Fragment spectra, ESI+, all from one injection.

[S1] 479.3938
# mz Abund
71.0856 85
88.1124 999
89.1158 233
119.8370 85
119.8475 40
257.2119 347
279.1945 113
The ion is C29H52NO4+. Likely class: Steroids and steroid derivatives. The selected precursor is its M+1 isotope peak. The spectrum may be mixed. Retention 4.4 min. CE 30.

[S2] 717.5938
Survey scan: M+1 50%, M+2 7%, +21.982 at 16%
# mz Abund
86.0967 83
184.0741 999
Tentatively the lipid SM 35:1;O2 (C40H82N2O6P, [M]+). Retention 4.7 min. CE 30.
Assigned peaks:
- 86.0967 = C5H12N+
- 184.0741 = C5H15NO4P+

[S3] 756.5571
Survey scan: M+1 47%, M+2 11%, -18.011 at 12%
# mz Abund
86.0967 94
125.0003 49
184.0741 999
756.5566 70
Ion C42H79NO8P+, likely [M+H]+ of C42H78NO8P; structure open. Likely class: Glycerophospholipids. Retention 4.8 min. CE 30.
Assigned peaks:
- 86.0967 = C5H12N+
- 125.0003 = C2H6O4P+
- 184.0741 = C5H15NO4P+
- 756.5566 = C42H79NO8P+ precursor

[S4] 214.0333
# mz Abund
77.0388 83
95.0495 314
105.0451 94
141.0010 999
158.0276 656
No annotation. The spectrum may be mixed. Retention 4.4 min. CE 30.

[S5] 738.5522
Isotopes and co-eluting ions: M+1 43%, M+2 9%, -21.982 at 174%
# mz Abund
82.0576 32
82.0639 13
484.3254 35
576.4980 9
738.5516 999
Probably HexCer 34:1;O3, C40H77NO9, as [M+Na]+. Retention 4.9 min. CE 30.
Assigned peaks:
- 82.0639 = C3H9NNa+
- 484.3254 = C24H47NNaO7+
- 576.4980 = C34H67NNaO4+
- 738.5516 = C40H77NNaO9+ precursor

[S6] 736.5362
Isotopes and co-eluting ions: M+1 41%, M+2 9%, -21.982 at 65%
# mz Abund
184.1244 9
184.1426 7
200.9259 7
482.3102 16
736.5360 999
Tentatively the lipid HexCer 34:2;O3 (C40H75NO9, [M+Na]+). Another ion of the same compound would help confirm this. Retention 4.5 min. CE 30.
Assigned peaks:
- 184.1244 = C14H16+•
- 482.3102 = C24H45NNaO7+
- 736.5360 = C40H75NNaO9+ precursor

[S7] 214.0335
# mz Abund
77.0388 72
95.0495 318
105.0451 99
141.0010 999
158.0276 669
Candidate ion formulas, none certain: C9H9FNO2S+ (85% of fragment height). The spectrum may be mixed. Retention 5.0 min. CE 30.

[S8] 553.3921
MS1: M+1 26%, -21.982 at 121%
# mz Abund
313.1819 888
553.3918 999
Best ion formula, uncertain: C30H58NaO5S+. This scan alone may not settle the call. Retention 4.6 min. CE 30.
Assigned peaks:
- 313.1819 = C15H30NaO3S+
- 553.3918 = C30H58NaO5S+ precursor
Structure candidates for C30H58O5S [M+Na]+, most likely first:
- Didodecyl 3,3'-sulphinylbispropionate, CCCCCCCCCCCCOC(=O)CC[S+]([O-])CCC(=O)OCCCCCCCCCCCC: 0.24
- not listed: 0.76

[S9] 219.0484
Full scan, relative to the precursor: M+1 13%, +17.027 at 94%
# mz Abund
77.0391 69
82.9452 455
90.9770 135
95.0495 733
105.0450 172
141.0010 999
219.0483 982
Likely Diphenylsulfone, O=S(=O)(c1ccccc1)c1ccccc1 (C12H10O2S, [M+H]+). Likely class: Benzene and substituted derivatives. Retention 4.8 min. CE 30.
Assigned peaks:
- 77.0391 = C6H5+ phenyl
- 95.0495 = C6H7O+
- 141.0010 = C6H5O2S+ (*S(=O)(=O)c1ccccc1)
- 219.0483 = C12H11O2S+ precursor
Structure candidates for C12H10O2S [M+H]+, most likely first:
- Diphenylsulfone, O=S(=O)(c1ccccc1)c1ccccc1: 0.87
- not listed: 0.13

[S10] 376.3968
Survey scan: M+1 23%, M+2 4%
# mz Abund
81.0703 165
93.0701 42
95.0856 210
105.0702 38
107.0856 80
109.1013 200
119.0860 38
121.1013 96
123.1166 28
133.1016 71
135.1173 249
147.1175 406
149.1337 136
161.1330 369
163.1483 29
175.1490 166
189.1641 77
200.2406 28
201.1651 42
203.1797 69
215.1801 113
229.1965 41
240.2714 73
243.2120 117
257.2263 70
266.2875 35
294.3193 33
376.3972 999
Fragments with one fitting formula: 163.1483 C12H19+, 161.1330 C12H17+, 147.1175 C11H15+, 135.1173 C10H15+, 133.1016 C10H13+, 121.1013 C9H13+, 119.0860 C9H11+, 109.1013 C8H13+, 107.0856 C8H11+, 105.0702 C8H9+, 95.0856 C7H11+, 93.0701 C7H9+, 81.0703 C6H9+. Retention 4.9 min. CE 30.

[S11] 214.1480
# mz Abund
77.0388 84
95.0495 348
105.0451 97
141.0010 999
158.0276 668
Not annotated. The spectrum may be mixed. Retention 4.8 min. CE 30.

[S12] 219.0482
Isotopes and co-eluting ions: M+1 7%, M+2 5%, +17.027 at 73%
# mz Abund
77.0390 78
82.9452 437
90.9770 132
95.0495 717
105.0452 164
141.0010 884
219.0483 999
Likely Diphenylsulfone, O=S(=O)(c1ccccc1)c1ccccc1 (C12H10O2S, [M+H]+). Likely class: Benzene and substituted derivatives. Retention 4.4 min. CE 30.
Assigned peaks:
- 77.0390 = C6H5+ phenyl
- 95.0495 = C6H7O+
- 141.0010 = C6H5O2S+ (*S(=O)(=O)c1ccccc1)
- 219.0483 = C12H11O2S+ precursor
Structure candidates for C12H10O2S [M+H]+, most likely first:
- Diphenylsulfone, O=S(=O)(c1ccccc1)c1ccccc1: 0.87
- not listed: 0.13

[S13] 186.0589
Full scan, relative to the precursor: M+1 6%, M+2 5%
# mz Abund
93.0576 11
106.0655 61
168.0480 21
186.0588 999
Best ion formula, uncertain: C8H12NO2S+. This spectrum alone may not be enough to confirm it. Retention 4.4 min. CE 30.
Assigned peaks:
- 93.0576 = C6H7N+•
- 106.0655 = C7H8N+
- 168.0480 = C8H10NOS+
- 186.0588 = C8H12NO2S+ precursor

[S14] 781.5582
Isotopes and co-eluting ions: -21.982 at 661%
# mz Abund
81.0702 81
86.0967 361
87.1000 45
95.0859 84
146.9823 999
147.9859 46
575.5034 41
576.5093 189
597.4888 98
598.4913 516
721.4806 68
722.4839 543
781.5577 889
Lipid PC 34:2 (C42H80NO8P, [M+Na]+); chains and positions are not fixed. The selected precursor is its M+1 isotope peak. Retention 5.1 min. CE 30.

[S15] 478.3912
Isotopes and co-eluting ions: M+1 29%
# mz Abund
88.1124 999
Best ion formula, uncertain: C29H52NO4+. Retention 5.0 min. CE 30.
Assigned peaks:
- 88.1124 = C5H14N+

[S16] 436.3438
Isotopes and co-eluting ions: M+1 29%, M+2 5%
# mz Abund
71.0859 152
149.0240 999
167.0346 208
Ion C26H46NO4+, likely [M+NH4]+ of C26H42O4; structure open. Likely class: Benzene and substituted derivatives. Retention 4.9 min. CE 30.
Assigned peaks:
- 71.0859 = C5H11+
- 149.0240 = C8H5O3+
- 167.0346 = C8H7O4+
Structure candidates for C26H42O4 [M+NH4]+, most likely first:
- Dinonyl phthalate, CCCCCCCCCOC(=O)c1ccccc1C(=O)OCCCCCCCCC: 0.11
- Octyl decyl phthalate, CCCCCCCCCCOC(=O)c1ccccc1C(=O)OCCCCCCCC: 0.05
- 1-O-heptyl 2-O-undecyl benzene-1,2-dicarboxylate, CCCCCCCCCCCOC(=O)c1ccccc1C(=O)OCCCCCCC: 0.04
- bis(2-ethylheptyl) benzene-1,2-dicarboxylate, CCCCCC(CC)COC(=O)c1ccccc1C(=O)OCC(CC)CCCCC: 0.03
- not listed: 0.77

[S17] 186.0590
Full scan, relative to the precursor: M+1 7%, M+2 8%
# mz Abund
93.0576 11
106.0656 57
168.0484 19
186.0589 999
Best ion formula, uncertain: C8H12NO2S+. This spectrum alone may not be enough to confirm it. Retention 4.8 min. CE 30.
Assigned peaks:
- 93.0576 = C6H7N+•
- 106.0656 = C7H8N+
- 168.0484 = C8H10NOS+
- 186.0589 = C8H12NO2S+ precursor

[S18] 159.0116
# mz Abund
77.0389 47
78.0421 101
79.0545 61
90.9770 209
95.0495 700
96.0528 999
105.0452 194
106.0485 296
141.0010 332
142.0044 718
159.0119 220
The ion is C6H7O3S+. Some main peaks are unassigned, so the spectrum may be mixed. The spectrum may be mixed. Retention 4.5 min. CE 30.

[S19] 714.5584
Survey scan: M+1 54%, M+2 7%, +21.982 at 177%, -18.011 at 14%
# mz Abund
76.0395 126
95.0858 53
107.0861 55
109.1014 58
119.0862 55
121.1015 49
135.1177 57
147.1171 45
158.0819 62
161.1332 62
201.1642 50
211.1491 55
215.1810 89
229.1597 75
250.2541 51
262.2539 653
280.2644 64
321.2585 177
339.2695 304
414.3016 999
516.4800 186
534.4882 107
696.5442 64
Fragments with one fitting formula: 161.1332 C12H17+, 158.0819 C7H12NO3+, 135.1177 C10H15+, 119.0862 C9H11+, 109.1014 C8H13+, 107.0861 C8H11+, 95.0858 C7H11+, 76.0395 C2H6NO2+. Retention 4.6 min. CE 30.

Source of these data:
MS platform: Thermo Q Exactive Plus Orbitrap
Study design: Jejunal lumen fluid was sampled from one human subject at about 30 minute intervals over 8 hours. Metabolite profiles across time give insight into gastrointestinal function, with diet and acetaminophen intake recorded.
Sample: method: CSH, positive mode; run type: pooled QC; material: Jejunum
Dataset: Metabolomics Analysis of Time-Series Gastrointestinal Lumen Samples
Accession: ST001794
